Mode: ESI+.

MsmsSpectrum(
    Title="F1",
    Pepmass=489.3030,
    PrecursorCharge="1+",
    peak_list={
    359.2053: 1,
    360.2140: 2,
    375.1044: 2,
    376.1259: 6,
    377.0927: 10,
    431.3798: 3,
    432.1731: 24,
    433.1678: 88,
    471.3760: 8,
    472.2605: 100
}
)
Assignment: Ion formula probably C29H44O4P+. What was isolated is the M+2 isotope of that ion. Observed at 6.1 min.

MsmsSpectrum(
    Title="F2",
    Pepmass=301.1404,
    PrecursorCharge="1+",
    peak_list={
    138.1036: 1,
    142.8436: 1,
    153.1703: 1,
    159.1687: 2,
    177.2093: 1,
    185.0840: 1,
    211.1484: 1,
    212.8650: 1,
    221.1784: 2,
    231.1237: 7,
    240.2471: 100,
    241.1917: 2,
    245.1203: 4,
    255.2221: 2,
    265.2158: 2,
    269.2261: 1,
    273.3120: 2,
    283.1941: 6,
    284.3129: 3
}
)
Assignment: Composition C16H22NaO4+; not identified further. This ion alone may not settle the call. Observed at 6.2 min.

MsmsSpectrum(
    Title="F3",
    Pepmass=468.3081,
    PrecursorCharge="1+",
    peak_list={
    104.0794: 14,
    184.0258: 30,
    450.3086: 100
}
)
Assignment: Composition C22H47NO7P+; not identified further. This scan alone may not settle the call. Some main peaks are unassigned, so the spectrum may be mixed. Observed at 6.3 min.

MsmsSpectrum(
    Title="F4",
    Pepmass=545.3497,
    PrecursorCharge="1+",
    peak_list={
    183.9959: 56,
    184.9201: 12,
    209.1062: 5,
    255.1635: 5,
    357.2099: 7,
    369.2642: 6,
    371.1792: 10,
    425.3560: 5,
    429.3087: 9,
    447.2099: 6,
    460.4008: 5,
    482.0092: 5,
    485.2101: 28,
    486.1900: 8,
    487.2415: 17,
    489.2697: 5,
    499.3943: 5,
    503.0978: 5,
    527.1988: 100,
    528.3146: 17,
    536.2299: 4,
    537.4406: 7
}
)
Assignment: Ion formula probably C31H50N2O4P+. This ion alone may not settle the call. Observed at 6.3 min.

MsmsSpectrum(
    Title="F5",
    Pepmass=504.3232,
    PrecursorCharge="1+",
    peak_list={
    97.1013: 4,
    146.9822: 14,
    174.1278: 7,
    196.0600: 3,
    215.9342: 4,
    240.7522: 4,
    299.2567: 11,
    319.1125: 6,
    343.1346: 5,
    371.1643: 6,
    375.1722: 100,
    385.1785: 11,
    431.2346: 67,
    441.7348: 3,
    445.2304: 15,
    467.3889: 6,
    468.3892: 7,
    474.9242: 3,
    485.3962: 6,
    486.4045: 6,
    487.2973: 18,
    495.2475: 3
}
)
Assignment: Tentatively CC(C)(C)c1cc2c(c(C(C)(C)C)c1)OP(=O)(O)Oc1c(cc(C(C)(C)C)cc1C(C)(C)C)C2 (C29H43O4P, [M+NH4]+). This scan alone may not settle the call. Observed at 6.4 min.
Chance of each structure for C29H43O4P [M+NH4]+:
CC(C)(C)c1cc2c(c(C(C)(C)C)c1)OP(=O)(O)Oc1c(cc(C(C)(C)C)cc1C(C)(C)C)C2 0.52
not listed 0.48
Assigned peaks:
97.1013 C7H13+
174.1278 C12H16N+
375.1722 C21H28O4P+
431.2346 C25H36O4P+
487.2973 C29H44O4P+

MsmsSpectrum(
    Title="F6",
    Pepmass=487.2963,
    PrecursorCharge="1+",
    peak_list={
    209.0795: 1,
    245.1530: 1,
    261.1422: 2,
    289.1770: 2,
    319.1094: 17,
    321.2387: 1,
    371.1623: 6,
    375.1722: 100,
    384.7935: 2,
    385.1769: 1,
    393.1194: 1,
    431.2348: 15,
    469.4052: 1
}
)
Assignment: Tentatively CC(C)(C)c1cc2c(c(C(C)(C)C)c1)OP(=O)(O)Oc1c(cc(C(C)(C)C)cc1C(C)(C)C)C2 (C29H43O4P, [M+H]+). Class: Organic phosphoric acids and derivatives. Observed at 6.4 min.
Chance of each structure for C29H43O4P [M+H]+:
CC(C)(C)c1cc2c(c(C(C)(C)C)c1)OP(=O)(O)Oc1c(cc(C(C)(C)C)cc1C(C)(C)C)C2 0.52
not listed 0.48
Assigned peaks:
319.1094 C17H20O4P+
375.1722 C21H28O4P+
431.2348 C25H36O4P+

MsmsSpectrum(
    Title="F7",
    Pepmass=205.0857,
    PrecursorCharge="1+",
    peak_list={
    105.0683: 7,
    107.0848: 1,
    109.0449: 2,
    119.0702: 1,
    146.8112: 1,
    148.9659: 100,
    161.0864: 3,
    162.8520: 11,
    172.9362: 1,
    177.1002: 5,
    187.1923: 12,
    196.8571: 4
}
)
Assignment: Ion formula probably C12H13O3+. This scan alone may not settle the call. Some main peaks are unassigned, so the spectrum may be mixed. Observed at 6.3 min.

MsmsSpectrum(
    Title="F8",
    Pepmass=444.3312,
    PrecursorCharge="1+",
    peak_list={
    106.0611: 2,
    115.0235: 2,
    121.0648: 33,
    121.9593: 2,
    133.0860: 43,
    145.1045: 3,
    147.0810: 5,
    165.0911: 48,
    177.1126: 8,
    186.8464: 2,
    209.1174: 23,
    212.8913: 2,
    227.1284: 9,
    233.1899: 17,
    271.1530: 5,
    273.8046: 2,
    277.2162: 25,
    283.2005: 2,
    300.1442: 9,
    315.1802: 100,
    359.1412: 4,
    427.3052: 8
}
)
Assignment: Likely CC(C)(C)CC(C)(C)c1ccc(OCCOCCOCCOCCOCCO)cc1 (C24H42O6, [M+NH4]+). Class: Benzene and substituted derivatives. Observed at 6.2 min.
Chance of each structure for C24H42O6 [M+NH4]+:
CC(C)(C)CC(C)(C)c1ccc(OCCOCCOCCOCCOCCO)cc1 0.71
CCCCCC(C)(C)c1ccc(OCCOCCOCCOCCOCCO)cc1 0.04
not listed 0.25
Assigned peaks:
121.0648 C8H9O+
147.0810 C10H11O+
165.0911 C10H13O2+
209.1174 C12H17O3+
227.1284 C12H19O4+
233.1899 C16H25O+ (piece *CCOc1ccc(C(C)(C)CC(C)(C)C)cc1)
271.1530 C14H23O5+
315.1802 C16H27O6+ (piece *c1ccc(OCCOCCOCCOCCOCCO)cc1)
427.3052 C24H43O6+

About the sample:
Organism or sample type: Homo sapiens
Acquired on: LTQ Velos ETD
Study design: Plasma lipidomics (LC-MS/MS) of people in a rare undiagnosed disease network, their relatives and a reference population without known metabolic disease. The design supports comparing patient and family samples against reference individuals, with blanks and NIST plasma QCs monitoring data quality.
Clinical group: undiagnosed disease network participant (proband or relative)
Method: LC-MS/MS lipidomics positive mode
Material: blood plasma
Data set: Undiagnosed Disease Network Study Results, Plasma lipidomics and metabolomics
